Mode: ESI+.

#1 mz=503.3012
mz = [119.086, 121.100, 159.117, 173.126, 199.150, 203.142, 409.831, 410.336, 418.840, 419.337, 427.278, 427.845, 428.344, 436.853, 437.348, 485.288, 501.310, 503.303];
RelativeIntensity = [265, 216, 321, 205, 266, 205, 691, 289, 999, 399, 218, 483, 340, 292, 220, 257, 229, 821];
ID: Tentative composition C29H43O7+. Some main peaks are unassigned, so the spectrum may be mixed. Eluted at 306 s.

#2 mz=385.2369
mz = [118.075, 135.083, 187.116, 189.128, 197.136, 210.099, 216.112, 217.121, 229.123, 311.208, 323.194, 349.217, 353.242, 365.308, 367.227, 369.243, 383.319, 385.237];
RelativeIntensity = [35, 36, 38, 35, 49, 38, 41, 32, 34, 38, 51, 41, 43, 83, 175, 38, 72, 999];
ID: Likely formula C24H32O4 ([M+H]+, ion C24H33O4+). Eluted at 308 s.

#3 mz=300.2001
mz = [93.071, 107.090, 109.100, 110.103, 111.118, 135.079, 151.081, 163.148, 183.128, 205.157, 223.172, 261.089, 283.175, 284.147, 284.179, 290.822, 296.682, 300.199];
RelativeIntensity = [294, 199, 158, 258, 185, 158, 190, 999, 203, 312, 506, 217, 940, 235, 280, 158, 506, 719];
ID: Precursor loses NH3 to 283.175. Fragments with one fitting formula: 163.148 C12H19+, 111.118 C8H15+, 93.071 C7H9+. Eluted at 310 s.

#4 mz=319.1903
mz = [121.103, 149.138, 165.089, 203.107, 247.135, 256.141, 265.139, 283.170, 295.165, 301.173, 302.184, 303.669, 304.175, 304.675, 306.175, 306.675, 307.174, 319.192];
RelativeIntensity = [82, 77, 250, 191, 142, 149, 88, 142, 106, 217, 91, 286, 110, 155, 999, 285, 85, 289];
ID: Tentative composition C19H27O4+. Some main peaks are unassigned, so the spectrum may be mixed. Eluted at 313 s.

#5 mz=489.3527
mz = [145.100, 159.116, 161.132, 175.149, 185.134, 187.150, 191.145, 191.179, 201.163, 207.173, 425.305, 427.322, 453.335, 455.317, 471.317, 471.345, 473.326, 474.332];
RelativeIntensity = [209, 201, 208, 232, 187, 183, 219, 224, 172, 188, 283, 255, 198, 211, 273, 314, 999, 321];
label = ["C11H13+", "C12H15+", "C12H17+", "C13H19+", "C14H17+", "", "C13H19O+", "C14H23+", "C15H21+", "C14H23O+", "C28H41O3+ (loss of C2H8O2)", "C28H43O3+ (loss of C2H6O2)", "C30H45O3+ (loss of 2 H2O)", "C29H43O4+ (loss of CH6O)", "", "C30H47O4+ (loss of H2O)", "C29H45O5+ (loss of CH4)", ""]
ID: Tentative composition C30H49O5+. This scan alone may not settle the call. Eluted at 314 s.
Structure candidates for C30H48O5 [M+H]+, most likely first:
- euscaphic acid, CC1CCC2(C(=O)O)CCC3(C)C(=CCC4C5(C)CC(O)C(O)C(C)(C)C5CCC43C)C2C1(C)O: 0.06
- Asiatic Acid, CC1CCC2(C(=O)O)CCC3(C)C(=CCC4C5(C)CC(O)C(O)C(C)(CO)C5CCC43C)C2C1C: 0.04
- Caulophyllogenin, CC1(C)CCC2(C(=O)O)C(O)CC3(C)C(=CCC4C5(C)CCC(O)C(C)(CO)C5CCC43C)C2C1: 0.04
- Glyyunnansapogenin B, CC12CCC3(C)C(=CCC4C5(C)CCC(O)C(C)(CO)C5CCC43C)C1CC(C)(C(=O)O)C(O)C2: 0.03
- other: 0.83

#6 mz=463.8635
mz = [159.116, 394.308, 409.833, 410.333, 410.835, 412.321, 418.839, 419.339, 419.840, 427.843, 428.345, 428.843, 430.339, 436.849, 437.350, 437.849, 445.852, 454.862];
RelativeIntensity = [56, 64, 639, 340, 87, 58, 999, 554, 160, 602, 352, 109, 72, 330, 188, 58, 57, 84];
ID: Precursor loses 2 H2O to 427.843, 3 H2O to 409.833. Eluted at 316 s.

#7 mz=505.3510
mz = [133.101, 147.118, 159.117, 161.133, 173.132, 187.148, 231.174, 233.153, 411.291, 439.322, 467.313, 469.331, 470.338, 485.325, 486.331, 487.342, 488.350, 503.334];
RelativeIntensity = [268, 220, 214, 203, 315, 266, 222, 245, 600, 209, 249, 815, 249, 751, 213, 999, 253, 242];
label = ["C10H13+", "", "C12H15+", "C12H17+", "C13H17+", "C14H19+", "C16H23O+", "C15H21O2+", "C27H39O3+ (loss of C3H10O3)", "C29H43O3+ (loss of CH6O3)", "", "C30H45O4+ (loss of 2 H2O)", "", "", "", "C30H47O5+ (loss of H2O)", "", ""]
ID: Likely formula C30H48O6 ([M+H]+, ion C30H49O6+). Eluted at 318 s.

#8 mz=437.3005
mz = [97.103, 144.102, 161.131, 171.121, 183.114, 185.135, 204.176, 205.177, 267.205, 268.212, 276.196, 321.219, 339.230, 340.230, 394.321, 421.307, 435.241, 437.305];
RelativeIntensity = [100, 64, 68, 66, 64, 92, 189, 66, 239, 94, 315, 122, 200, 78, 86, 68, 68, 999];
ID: Formula candidates: C24H41N2O5+ 0.33. Eluted at 322 s.

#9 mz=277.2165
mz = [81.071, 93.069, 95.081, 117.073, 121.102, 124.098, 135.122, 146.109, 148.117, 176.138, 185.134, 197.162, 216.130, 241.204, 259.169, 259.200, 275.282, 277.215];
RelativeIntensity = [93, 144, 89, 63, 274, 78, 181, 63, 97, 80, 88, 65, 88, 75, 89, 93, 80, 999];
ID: Tentative composition C18H29O2+. Eluted at 325 s.

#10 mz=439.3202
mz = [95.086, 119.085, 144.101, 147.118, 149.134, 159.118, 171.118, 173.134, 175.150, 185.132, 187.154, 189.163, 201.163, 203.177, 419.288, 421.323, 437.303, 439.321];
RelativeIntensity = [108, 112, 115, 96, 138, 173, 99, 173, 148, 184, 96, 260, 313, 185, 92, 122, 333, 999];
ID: Composition C29H43O3+; not identified further. Eluted at 326 s.

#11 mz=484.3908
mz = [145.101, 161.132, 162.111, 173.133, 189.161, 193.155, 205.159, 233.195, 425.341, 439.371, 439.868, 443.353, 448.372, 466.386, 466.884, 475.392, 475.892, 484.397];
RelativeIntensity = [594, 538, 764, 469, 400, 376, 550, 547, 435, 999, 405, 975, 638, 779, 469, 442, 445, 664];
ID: Precursor loses 2 H2O to 448.372, CH3NO to 439.371. Fragments with one fitting formula: 173.133 C13H17+, 145.101 C11H13+. Eluted at 328 s.

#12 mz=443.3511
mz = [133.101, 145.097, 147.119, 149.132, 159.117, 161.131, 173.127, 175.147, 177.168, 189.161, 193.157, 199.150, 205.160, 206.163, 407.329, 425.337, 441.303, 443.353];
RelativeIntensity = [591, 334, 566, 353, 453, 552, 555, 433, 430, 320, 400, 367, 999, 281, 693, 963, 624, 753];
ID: Composition C29H47O3+; not identified further. Eluted at 329 s.

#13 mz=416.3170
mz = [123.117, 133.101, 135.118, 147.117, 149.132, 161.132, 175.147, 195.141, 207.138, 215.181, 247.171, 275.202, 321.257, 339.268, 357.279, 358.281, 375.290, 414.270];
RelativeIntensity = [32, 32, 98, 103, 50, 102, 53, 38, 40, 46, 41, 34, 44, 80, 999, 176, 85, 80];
label = ["", "", "C10H15+", "C11H15+", "C11H17+", "C12H17+", "C13H19+", "", "C13H19O2+", "C16H23+", "C16H23O2+ (loss of C10H19NO)", "", "C24H33+ (loss of C2H9NO3)", "C24H35O+ (loss of C2H7NO2)", "C24H37O2+ (loss of C2H5NO)", "", "C24H39O3+ (loss of C2H3N)", ""]
ID: Composition C26H42NO3+; not identified further. Class: Steroids and steroid derivatives. This scan alone may not settle the call. Eluted at 330 s.

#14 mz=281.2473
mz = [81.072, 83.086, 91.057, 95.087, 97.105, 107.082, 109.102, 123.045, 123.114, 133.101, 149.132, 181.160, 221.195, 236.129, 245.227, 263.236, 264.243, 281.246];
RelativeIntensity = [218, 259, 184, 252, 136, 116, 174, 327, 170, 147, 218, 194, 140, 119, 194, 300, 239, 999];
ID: Composition C18H33O2+; not identified further. Eluted at 336 s.

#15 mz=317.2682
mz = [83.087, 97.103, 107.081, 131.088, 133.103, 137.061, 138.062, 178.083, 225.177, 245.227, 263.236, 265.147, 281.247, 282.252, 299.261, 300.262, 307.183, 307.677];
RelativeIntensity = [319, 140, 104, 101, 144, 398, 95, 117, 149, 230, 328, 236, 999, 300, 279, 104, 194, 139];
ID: Likely formula C18H36O4 ([M+H]+, ion C18H37O4+). Eluted at 337 s.

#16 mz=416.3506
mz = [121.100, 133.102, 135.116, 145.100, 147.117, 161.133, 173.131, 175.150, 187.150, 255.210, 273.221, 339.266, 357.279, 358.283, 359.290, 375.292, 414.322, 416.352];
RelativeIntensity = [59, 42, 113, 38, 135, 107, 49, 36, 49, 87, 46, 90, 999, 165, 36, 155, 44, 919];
label = ["C9H13+", "C10H13+", "C10H15+", "", "C11H15+", "C12H17+", "C13H17+", "", "", "C19H27+ (loss of C8H19NO2)", "C19H29O+ (loss of C8H17NO)", "C24H35O+ (loss of C3H11NO)", "C24H37O2+ (loss of C3H9N)", "", "", "", "", "precursor"]
ID: Tentative composition C27H46NO2+. Eluted at 351 s.

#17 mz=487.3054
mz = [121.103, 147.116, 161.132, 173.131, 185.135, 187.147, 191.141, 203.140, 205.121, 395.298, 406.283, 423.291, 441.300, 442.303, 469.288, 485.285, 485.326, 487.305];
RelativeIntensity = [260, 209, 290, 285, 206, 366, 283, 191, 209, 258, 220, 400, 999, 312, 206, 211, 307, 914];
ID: Composition C29H43O6+; not identified further. Eluted at 351 s.

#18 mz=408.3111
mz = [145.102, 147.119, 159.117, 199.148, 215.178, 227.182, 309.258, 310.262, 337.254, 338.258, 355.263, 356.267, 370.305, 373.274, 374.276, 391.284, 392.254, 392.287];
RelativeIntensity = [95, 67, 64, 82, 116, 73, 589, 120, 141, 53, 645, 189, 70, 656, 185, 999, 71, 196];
label = ["C11H13+", "", "C12H15+", "C15H19+", "C16H23+ (loss of C8H19NO4)", "", "C23H33+ (loss of CH9NO4)", "", "C24H33O+ (loss of H9NO3)", "", "C24H35O2+ (loss of 2 H2O + NH3)", "", "", "C24H37O3+ (loss of H2O + NH3)", "", "C24H39O4+ (loss of NH3)", "", ""]
ID: Tentatively 12-Ketolithocholic acid, CC(CCC(=O)O)C1CCC2C3CCC4CC(O)CCC4(C)C3CC(=O)C12C (C24H38O4, [M+NH4]+). Class: Steroids and steroid derivatives. Eluted at 358 s.
Structure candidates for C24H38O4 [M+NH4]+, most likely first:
- 12-Ketolithocholic acid, CC(CCC(=O)O)C1CCC2C3CCC4CC(O)CCC4(C)C3CC(=O)C12C: 0.56
- 7beta-Hydroxy-12-oxo-5beta-cholan-24-oic Acid, CC(CCC(=O)O)C1CCC2C3C(O)CC4CCCCC4(C)C3CC(=O)C12C: 0.07
- 3a,7k-chenodeoxy-cholic-acid, CC(CCC(=O)O)C1CCC2C3C(=O)CC4CC(O)CCC4(C)C3CCC12C: 0.06
- other: 0.31

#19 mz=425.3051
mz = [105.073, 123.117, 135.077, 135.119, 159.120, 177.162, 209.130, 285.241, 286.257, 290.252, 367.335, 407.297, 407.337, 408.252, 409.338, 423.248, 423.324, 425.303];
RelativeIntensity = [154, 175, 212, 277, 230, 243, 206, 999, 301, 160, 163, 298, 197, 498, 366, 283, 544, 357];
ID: Tentative composition C28H41O3+. Some main peaks are unassigned, so the spectrum may be mixed. Eluted at 373 s.

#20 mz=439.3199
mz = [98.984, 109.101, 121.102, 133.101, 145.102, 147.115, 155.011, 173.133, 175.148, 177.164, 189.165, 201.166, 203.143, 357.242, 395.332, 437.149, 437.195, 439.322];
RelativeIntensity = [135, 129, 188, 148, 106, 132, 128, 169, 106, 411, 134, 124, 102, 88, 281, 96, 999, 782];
label = ["", "C8H13+", "C9H13+", "C10H13+", "C11H13+", "", "", "C13H17+", "C13H19+", "C13H21+", "C14H21+", "", "C14H19O+", "C23H33O3+ (loss of C6H10)", "C28H43O+ (loss of CO2)", "", "", "precursor"]
ID: Tentative composition C29H43O3+. Eluted at 375 s.

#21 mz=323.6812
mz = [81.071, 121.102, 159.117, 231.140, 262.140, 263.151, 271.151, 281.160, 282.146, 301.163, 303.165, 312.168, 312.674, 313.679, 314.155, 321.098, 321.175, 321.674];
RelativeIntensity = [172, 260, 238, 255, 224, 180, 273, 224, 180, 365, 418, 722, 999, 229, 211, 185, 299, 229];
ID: Fragments with one fitting formula: 121.102 C9H13+, 81.071 C6H9+. Eluted at 377 s.

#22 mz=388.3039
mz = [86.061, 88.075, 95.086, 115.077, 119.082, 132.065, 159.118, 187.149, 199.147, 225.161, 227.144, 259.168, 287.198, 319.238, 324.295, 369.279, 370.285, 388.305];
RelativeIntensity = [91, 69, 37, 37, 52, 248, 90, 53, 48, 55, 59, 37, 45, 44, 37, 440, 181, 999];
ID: Tentative composition C21H42NO5+. This scan alone may not settle the call. Eluted at 379 s.

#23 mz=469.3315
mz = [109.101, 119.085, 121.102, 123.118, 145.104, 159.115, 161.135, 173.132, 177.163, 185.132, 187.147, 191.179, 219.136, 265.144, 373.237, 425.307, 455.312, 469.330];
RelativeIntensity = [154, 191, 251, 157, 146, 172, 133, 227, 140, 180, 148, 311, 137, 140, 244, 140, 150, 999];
label = ["C8H13+", "C9H11+", "C9H13+", "C9H15+", "", "", "", "C13H17+", "C13H21+", "C14H17+", "C14H19+", "C14H23+", "C14H19O2+", "C15H21O4+", "C23H33O4+ (loss of C7H12)", "C28H41O3+ (loss of C2H4O)", "C29H43O4+ (loss of CH2)", "precursor"]
ID: Tentative composition C30H45O4+. Eluted at 381 s.

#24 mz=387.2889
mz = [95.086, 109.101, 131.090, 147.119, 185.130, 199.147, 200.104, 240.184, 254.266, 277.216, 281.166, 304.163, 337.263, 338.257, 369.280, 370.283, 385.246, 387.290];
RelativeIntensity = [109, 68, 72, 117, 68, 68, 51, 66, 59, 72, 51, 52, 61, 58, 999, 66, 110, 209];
label = ["C7H11+", "C8H13+", "", "", "", "C15H19+ (loss of C10H20O3)", "", "", "", "C18H29O2+ (loss of C7H10O)", "", "", "", "", "C25H37O2+ (loss of H2O)", "", "", "precursor"]
ID: Likely formula C25H38O3 ([M+H]+, ion C25H39O3+). Eluted at 383 s.

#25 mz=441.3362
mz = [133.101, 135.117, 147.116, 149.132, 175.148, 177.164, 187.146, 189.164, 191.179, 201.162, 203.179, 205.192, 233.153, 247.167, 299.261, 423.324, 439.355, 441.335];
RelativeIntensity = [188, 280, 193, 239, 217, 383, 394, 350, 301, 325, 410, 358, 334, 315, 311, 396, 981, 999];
label = ["C10H13+", "C10H15+", "C11H15+", "C11H17+", "C13H19+", "C13H21+", "", "C14H21+", "C14H23+", "C15H21+", "C15H23+", "", "C15H21O2+", "", "", "C29H43O2+ (loss of H2O)", "", "precursor"]
ID: Likely formula C29H44O3 ([M+H]+, ion C29H45O3+). Eluted at 392 s.

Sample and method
Source: Mus musculus
Acquired on: maXis
Study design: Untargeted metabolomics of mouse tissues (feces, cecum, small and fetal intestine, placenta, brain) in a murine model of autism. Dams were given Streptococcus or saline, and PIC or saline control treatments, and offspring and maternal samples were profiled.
This injection: material: cecum; treatment: control with PIC
Title: CalTech murine model autism study
MassIVE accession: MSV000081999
